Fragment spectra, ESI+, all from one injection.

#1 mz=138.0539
strong (>30%): 81.9374 92.0492 [C6H6N+ (CH2O2 lost)] 94.0649 [C6H8N+ (CO2 lost)] 138.0551 [precursor]
medium (5-30%): 51.0227 [C4H3+ (C3H5NO2 lost)] 55.9340 56.0477 [C3H6N+ (C4H2O2 lost)] 65.0400 78.0344 [C5H4N+ (C2H4O2 lost)] 79.0358 79.9483 82.9406 93.0529 103.0575 106.0340 109.9404 122.9130 136.0476
What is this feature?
Composition C7H8NO2+; not identified further. Class: Pyridines and derivatives. RT 29 s.

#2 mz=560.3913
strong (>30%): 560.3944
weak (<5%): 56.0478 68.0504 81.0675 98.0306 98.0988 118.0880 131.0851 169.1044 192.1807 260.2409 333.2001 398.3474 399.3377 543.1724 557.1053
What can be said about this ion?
Tentative composition C33H54NO6+. This scan alone may not settle the call. RT 89 s.

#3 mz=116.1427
strong (>30%): 58.0654 [C3H8N+ (C4H10 lost)] 59.0734
medium (5-30%): 56.9445 57.0276 57.9997 60.0756 70.0663 74.0971 [C4H12N+ (C3H6 lost)] 75.1000 76.9376 88.9074 90.0485 90.9032 91.0515 101.9688
weak (<5%): 55.9339 61.0089
Annotation?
Ion C7H18N+, likely [M+H]+ of C7H17N; structure open. Class: Organonitrogen compounds. This scan alone may not settle the call. RT 31 s.
Possible structures for C7H17N [M+H]+ (probability): Tuaminoheptane, CCCCCC(C)N: 26%; Methylhexanamine, CCC(C)CC(C)N: 9%; other: 65%

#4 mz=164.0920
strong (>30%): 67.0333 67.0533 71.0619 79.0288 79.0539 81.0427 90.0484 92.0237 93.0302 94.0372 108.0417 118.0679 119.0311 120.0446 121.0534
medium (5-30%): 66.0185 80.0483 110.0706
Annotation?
[M+H]+ of C7H9N5; best candidate, uncertain: 6-dimethylaminopurine, CN(C)c1ncnc2nc[nH]c12. Much of the strong signal is not assigned to this ion. RT 31 s.

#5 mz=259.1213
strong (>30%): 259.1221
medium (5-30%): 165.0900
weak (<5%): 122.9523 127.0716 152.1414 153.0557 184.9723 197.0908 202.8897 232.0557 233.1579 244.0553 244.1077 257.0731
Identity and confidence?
Composition C18H15N2+; not identified further. This scan alone may not settle the call. RT 93 s.

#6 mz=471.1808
strong (>30%): 471.1807 [precursor]
medium (5-30%): 101.0567 195.0599 213.0809 281.0994 299.1189 300.1153 367.1347 385.1474 386.1478
weak (<5%): 139.0733 204.1765 233.9244 243.0394 301.1221 [C12H22NaO7+] 369.1706 [C15H29O10+] 391.2232 413.3149
Which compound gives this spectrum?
Likely CC(O)CC(=O)OC(C)CC(=O)OC(C)CC(=O)OC(C)CC(=O)OC(C)CC(=O)O (C20H32O11, [M+Na]+). Class: Carboxylic acids and derivatives. This scan alone may not settle the call. RT 102 s.
Possible structures for C20H32O11 [M+Na]+ (probability): CC(O)CC(=O)OC(C)CC(=O)OC(C)CC(=O)OC(C)CC(=O)OC(C)CC(=O)O: 73%; other: 27%

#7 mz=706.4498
strong (>30%): 706.4543 [precursor]
weak (<5%): 53.0371 [C4H5+] 98.0984 338.8337 560.4015
Annotation?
Tentative composition C39H64NO10+. This scan alone may not settle the call. RT 87 s.

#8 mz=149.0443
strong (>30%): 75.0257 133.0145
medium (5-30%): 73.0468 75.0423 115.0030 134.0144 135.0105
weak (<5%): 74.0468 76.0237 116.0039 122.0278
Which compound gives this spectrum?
Small ions: 75.0423 C3H7O2+. Ranked ion formulas (unconfirmed): C6H13S2+ 0.20. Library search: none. RT 79 s.

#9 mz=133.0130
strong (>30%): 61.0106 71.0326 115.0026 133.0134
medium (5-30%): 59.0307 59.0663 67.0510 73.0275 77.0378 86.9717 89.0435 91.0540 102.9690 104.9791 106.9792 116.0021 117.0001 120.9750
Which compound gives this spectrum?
Tentative composition C4H5O5+. RT 79 s.

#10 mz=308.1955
strong (>30%): 58.0646 [C3H8N+] 84.0457 [C4H6NO+] 196.1337 [C11H18NO2+]
medium (5-30%): 57.0678 59.0661 69.0357 73.0265 80.0495 [C5H6N+] 81.0337 [C5H5O+] 83.0811 85.0468 85.0980 95.0868 [C7H11+] 112.0707 130.0519 135.1151 [C10H15+] 192.1226 197.1315 [C15H17+]
Best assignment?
Tentative composition C16H26N3O3+. RT 87 s.

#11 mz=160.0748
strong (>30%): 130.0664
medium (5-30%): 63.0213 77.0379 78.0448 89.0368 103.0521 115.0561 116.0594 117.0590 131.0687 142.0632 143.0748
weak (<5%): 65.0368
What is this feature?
Composition C10H10NO+; not identified further. This scan alone may not settle the call. RT 31 s.

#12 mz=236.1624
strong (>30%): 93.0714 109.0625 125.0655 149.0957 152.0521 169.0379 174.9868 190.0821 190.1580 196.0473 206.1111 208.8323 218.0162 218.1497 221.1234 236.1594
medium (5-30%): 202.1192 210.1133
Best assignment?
Neutral losses: CH2O2 to 190.1580. No confident formula. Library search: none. RT 77 s.

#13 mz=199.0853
strong (>30%): 127.0538 [C10H7+ (C2H4N2O lost)] 128.0526 154.0653 [C11H8N+ (CH3NO lost)]
medium (5-30%): 58.0642 59.0716 75.0200 78.0422 103.0261 103.0556 139.0404 152.0521 153.0559 155.0693 156.0738 179.0580 180.0653 181.0751 [C12H9N2+ (H2O lost)] 182.0825
Which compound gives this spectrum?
Ion C12H11N2O+, likely [M+H]+ of C12H10N2O; structure open. This scan alone may not settle the call. RT 64 s.
Possible structures for C12H10N2O [M+H]+ (probability): OCc1nccc2c1[nH]c1ccccc12: 18%; 9H-pyrido[3,4-b]indol-3-ylmethanol, OCc1cc2c(cn1)[nH]c1ccccc12: 11%; other: 71%

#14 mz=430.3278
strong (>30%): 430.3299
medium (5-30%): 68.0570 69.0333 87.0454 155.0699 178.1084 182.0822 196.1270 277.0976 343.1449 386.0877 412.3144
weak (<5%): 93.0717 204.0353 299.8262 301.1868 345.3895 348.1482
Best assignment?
Tentative composition C27H44NO3+. This scan alone may not settle the call. RT 101 s.

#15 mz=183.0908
strong (>30%): 115.0527 [C9H7+ (C3H4N2 lost)]
medium (5-30%): 114.0469 116.0532 128.0584 141.0526 155.0673 168.0650 183.0880
weak (<5%): 117.0580
Which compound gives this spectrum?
Ion C12H11N2+, likely [M+H]+ of C12H10N2; structure open. This scan alone may not settle the call. RT 69 s.

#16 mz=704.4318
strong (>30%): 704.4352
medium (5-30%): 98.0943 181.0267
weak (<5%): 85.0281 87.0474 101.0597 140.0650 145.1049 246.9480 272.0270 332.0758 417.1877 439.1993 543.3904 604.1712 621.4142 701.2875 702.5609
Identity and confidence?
Tentative composition C39H62NO10+. This ion alone may not settle the call. RT 89 s.

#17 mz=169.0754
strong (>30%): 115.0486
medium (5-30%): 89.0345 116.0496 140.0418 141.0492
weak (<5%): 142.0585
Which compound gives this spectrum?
Composition C11H9N2+; not identified further. This scan alone may not settle the call. Much of the strong signal is not assigned to this ion. RT 65 s.

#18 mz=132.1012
strong (>30%): 58.0661 [C3H8N+ (C3H6O2 lost)] 59.0729 60.0811 [C3H10N+ (C3H4O2 lost)] 73.0279 [C3H5O2+ (C3H9N lost)] 132.1028 [precursor]
medium (5-30%): 55.0181 [C3H3O+ (C3H11NO lost)] 58.0428 62.9290 74.9786 77.0380 86.0953 [C5H12N+ (CH2O2 lost)] 93.0695 104.0244 105.0690 106.0588 107.0496 107.0873 119.0849
Annotation?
Ion C6H14NO2+, likely [M+H]+ of C6H13NO2; structure open. RT 100 s.
Possible structures for C6H13NO2 [M+H]+ (probability): Beta-alanine betaine, C[N+](C)(C)CCC(=O)[O-]: 54%; other: 46%

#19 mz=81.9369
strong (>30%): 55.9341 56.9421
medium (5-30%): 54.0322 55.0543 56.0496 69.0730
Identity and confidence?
Likely inorganic or metal-containing ion. RT 27 s.

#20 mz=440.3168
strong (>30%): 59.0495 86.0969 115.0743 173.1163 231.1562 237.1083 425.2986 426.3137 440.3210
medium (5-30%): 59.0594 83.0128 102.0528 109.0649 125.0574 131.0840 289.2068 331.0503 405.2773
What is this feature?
Neutral losses: H2O + NH3 to 405.2773. Small ions: 86.0969 C5H12N+, 83.0128 C4H3O2+, 59.0594 C2H7N2+, 59.0495 C3H7O+. No confident formula. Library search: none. RT 107 s.

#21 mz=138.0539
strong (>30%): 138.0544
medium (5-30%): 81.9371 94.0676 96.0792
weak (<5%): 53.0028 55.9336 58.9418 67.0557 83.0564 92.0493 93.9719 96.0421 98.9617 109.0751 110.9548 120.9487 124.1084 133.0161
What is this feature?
Tentative composition C7H8NO2+. RT 56 s.

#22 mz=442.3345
strong (>30%): 59.0495 [C3H7O+] 117.0908 [C6H13O2+]
medium (5-30%): 57.0341 [C3H5O+] 80.0251 115.0783 175.1347 199.1106 [C14H15O+] 251.1874 442.3315 [precursor]
weak (<5%): 87.0977 95.0435 165.0867
What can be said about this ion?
Likely PPG (7), CC(O)COC(C)COC(C)COC(C)COC(C)COC(C)COC(C)CO (C21H44O8, [M+NH4]+). Class: Organooxygen compounds. RT 102 s.
Possible structures for C21H44O8 [M+NH4]+ (probability): PPG (7), CC(O)COC(C)COC(C)COC(C)COC(C)COC(C)COC(C)CO: 82%; CC(O)COCC(C)OCC(C)OCC(C)OCC(C)OCC(C)OCC(C)O: 3%; other: 15%

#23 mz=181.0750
strong (>30%): 154.0648 [C11H8N+ (HCN lost)] 181.0771 [precursor]
medium (5-30%): 127.0529 [C10H7+ (C2H2N2 lost)] 155.0683
weak (<5%): 92.0502 [C6H6N+ (C6H3N lost)] 179.0579
Which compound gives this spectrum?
Ion C12H9N2+, likely [M+H]+ of C12H8N2; structure open. RT 63 s.
Possible structures for C12H8N2 [M+H]+ (probability): 1,10-Phenanthroline, c1cnc2c(c1)ccc1cccnc12: 30%; other: 70%

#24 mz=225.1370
strong (>30%): 182.0835
medium (5-30%): 55.0547 [C4H7+] 81.0701 [C6H9+] 140.0451 154.0658 [C11H8N+ (C4H9N lost)] 155.0764 181.0750 [C12H9N2+ (C3H8 lost)] 183.0898
weak (<5%): 114.0449 123.0868
What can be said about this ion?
[M+H]+ of C15H16N2; a weak lead is 1-butyl-9H-pyrido[3,4-b]indole, CCCCc1nccc2c1[nH]c1ccccc12 or something close to it. RT 88 s.
Possible structures for C15H16N2 [M+H]+ (probability): 1-(2-methylpropyl)-9H-pyrido[3,4-b]indole, CC(C)Cc1nccc2c1[nH]c1ccccc12: 30%; 1-butyl-9H-pyrido[3,4-b]indole, CCCCc1nccc2c1[nH]c1ccccc12: 16%; Marinoquinoline B, CC(C)Cc1nc2ccccc2c2cc[nH]c12: 4%; other: 50%

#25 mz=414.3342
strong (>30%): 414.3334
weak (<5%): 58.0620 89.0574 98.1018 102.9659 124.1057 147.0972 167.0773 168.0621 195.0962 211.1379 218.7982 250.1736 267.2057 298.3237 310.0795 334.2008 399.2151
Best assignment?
Tentative composition C27H44NO2+. This scan alone may not settle the call. RT 95 s.

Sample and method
Organism: Antarctic bacteria
Mass spectrometer: Agilent QTOF
Preparation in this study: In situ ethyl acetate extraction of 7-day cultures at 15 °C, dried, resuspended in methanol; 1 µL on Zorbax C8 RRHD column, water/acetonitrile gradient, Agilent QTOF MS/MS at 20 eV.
This injection: treatment: sodium nitroprusside (SNP)
Dataset: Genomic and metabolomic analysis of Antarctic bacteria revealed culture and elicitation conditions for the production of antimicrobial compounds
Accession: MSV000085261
